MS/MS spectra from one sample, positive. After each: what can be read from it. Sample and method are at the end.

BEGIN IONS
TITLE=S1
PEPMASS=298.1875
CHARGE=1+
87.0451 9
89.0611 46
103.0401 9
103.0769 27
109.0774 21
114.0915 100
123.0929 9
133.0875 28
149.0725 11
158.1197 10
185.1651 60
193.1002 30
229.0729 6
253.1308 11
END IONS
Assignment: The ion is C12H28NO7+. A better scan would help confirm this. Confidence 0.95. Eluted at 58 s.
Assigned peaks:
- 253.1308 C10H21O7+
- 133.0875 C6H13O3+
- 103.0769 C5H11O2+
- 103.0401 C4H7O3+
- 89.0611 C4H9O2+
- 87.0451 C4H7O2+

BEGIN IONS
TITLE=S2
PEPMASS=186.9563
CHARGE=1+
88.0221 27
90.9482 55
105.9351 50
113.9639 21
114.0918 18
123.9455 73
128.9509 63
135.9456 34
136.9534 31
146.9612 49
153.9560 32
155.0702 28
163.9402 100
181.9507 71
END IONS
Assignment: Likely inorganic or metal-containing ion. Confidence 0.80. Eluted at 58 s.

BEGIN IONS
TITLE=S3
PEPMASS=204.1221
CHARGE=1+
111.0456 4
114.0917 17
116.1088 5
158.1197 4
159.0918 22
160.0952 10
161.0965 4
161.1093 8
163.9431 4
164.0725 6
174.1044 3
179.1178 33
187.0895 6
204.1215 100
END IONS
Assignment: Tentative composition C12H15N2O+. What was isolated is the M+1 isotope of that ion. Eluted at 60 s.

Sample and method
Organism: Homo sapiens
Acquired on: Q Exactive
Study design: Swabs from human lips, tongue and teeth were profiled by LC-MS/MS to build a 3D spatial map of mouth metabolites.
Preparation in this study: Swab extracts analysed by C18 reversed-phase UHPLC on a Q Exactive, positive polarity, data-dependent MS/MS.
Method: C18 RP-UHPLC, Q Exactive, positive mode
Material: mouth swab
Dataset: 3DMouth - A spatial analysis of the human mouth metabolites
